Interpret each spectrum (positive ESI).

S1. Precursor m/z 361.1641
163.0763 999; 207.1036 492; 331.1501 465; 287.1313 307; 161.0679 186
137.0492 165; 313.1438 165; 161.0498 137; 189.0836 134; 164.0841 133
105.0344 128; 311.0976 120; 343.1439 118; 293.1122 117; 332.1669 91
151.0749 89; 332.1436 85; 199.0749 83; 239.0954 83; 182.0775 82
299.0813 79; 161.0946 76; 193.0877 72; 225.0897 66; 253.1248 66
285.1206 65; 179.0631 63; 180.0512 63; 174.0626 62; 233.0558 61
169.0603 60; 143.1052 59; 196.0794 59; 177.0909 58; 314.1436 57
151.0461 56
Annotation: Main product ions: 313.1438 C19H21O4+, 207.1036 C12H15O3+, 199.0749 C13H11O2+, 163.0763 C10H11O2+, 151.0749 C9H11O2+, 105.0344 C7H5O+. Tentative composition C20H25O6+. Retention 2.7 min.

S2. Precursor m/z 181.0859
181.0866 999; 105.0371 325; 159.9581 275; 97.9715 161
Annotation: The ion is C10H13O3+. This ion alone may not settle the call. Retention 1.0 min.

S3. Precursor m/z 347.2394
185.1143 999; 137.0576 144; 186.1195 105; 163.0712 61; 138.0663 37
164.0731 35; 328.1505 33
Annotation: The ion is C16H36NaO6+. A better scan would help confirm this. Retention 2.9 min.

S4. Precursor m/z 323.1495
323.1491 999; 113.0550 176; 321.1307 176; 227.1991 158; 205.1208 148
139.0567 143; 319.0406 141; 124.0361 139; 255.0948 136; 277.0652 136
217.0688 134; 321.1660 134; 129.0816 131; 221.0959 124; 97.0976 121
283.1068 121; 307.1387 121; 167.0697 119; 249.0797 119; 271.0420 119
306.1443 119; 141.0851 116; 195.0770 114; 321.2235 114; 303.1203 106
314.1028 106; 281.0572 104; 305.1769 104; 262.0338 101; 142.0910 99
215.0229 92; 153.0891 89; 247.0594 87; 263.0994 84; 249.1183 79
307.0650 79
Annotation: Tentative composition C17H23O6+. The call may need more than this one scan. Retention 2.8 min.

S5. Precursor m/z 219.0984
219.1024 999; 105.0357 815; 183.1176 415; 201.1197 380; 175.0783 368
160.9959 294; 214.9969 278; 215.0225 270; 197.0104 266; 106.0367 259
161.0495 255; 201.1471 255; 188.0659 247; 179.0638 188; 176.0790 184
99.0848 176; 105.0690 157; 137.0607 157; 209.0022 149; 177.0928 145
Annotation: Tentative composition C13H15O3+. A better scan would help confirm this. Some main peaks are unassigned, so the spectrum may be mixed. Retention 3.4 min.

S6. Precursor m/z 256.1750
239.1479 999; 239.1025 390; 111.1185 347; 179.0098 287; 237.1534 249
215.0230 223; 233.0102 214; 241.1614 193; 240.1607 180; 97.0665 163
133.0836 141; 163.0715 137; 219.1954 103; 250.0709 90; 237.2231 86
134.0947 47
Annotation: Mass differences fit NH3 to 239.1479. The ion is C10H26NO6+. A better scan would help confirm this. Some main peaks are unassigned, so the spectrum may be mixed. Retention 1.7 min.

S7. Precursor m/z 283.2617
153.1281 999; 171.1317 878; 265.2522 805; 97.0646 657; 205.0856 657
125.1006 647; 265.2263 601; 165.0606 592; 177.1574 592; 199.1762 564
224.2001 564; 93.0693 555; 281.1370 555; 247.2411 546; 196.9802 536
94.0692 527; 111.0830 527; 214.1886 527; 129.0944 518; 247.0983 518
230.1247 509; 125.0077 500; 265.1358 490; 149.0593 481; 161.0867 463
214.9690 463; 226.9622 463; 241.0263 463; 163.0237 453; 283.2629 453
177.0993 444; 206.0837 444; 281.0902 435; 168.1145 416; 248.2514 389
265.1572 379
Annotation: Mass differences fit H2O to 265.2522, 2 H2O to 247.2411. Peaks explained: 265.2522 C18H33O+, 153.1281 C10H17O+. Tentative composition C18H35O2+. Retention 2.4 min.

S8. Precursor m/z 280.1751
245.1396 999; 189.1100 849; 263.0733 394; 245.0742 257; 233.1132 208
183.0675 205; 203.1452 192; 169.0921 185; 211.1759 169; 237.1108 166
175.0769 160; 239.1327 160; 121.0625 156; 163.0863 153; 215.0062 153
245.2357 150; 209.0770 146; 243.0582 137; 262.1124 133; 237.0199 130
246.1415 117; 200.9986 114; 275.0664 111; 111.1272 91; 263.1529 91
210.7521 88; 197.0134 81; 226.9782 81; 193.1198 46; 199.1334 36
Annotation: Mass differences fit H2O + NH3 to 245.1396. The ion is C12H26NO6+. A better scan would help confirm this. Some main peaks are unassigned, so the spectrum may be mixed. Retention 3.0 min.

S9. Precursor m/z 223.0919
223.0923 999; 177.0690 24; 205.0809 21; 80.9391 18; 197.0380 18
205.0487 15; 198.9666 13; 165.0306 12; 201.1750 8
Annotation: Mass differences fit H2O to 205.0809. Tentative composition C10H16NaO4+. A better scan would help confirm this. Retention 1.9 min.

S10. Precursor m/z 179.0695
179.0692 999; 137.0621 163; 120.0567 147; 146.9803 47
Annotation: Tentative composition C10H11O3+. Retention 1.4 min.

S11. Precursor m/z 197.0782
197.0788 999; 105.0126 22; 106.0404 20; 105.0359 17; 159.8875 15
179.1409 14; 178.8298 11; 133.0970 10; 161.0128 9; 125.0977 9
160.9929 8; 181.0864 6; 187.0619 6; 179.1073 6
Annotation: Tentative composition C10H13O4+. A better scan would help confirm this. Retention 2.6 min.

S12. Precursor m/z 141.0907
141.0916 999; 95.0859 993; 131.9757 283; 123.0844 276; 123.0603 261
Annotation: Mass differences fit CH2O2 to 95.0859. Likely formula C8H12O2 ([M+H]+, ion C8H13O2+). Retention 3.6 min.

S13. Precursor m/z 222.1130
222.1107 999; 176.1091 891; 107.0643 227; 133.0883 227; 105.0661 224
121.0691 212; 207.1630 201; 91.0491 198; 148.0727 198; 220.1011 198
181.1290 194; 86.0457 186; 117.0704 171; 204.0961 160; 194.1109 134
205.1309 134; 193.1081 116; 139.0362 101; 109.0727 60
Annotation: Mass differences fit CH2O2 to 176.1091. Tentative composition C12H16NO3+. Retention 3.4 min.

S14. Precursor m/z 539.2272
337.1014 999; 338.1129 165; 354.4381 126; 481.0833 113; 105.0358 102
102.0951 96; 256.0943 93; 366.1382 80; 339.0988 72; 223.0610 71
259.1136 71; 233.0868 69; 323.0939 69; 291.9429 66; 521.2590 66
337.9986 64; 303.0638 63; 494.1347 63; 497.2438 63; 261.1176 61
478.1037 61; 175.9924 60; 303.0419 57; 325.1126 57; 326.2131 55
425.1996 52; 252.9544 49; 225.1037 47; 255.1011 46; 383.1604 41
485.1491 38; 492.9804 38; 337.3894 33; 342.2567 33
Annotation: Tentative composition C28H36NaO9+. A better scan would help confirm this. Retention 1.8 min.

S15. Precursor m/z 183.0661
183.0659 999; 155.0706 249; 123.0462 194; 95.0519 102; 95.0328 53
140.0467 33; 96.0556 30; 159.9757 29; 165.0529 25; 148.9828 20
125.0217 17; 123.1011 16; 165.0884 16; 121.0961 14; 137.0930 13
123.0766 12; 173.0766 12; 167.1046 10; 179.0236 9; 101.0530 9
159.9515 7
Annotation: Mass differences fit CO to 155.0706, C2H4O2 to 123.0462. The ion is C9H11O4+. A better scan would help confirm this. Retention 2.6 min.

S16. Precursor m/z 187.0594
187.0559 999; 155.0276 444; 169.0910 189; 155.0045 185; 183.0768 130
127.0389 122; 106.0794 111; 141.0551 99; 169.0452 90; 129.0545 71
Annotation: Mass differences fit CH2O2 to 141.0551, C2H4O2 to 127.0389. Retention 2.1 min.

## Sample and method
Sample origin: Homo sapiens
Acquired on: maXis
Method: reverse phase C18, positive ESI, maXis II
Treatment: decomposition of donor body outdoors
Material: skin swab
Clinical group: deceased
Extract: 80% methanol
Study: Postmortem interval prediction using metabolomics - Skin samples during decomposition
